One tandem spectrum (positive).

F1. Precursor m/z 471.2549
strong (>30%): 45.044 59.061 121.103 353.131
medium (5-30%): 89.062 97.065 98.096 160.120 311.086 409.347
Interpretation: By mass alone: 98.096 C6H12N+, 59.061 C2H7N2+. No confident formula. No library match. Eluted at 118.7 min.

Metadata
Species: Homo sapiens
Acquired on: 6545 Q-TOF LC/MS
Study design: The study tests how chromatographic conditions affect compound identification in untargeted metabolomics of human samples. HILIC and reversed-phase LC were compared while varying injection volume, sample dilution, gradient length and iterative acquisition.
Dose: 10 uL injection
Data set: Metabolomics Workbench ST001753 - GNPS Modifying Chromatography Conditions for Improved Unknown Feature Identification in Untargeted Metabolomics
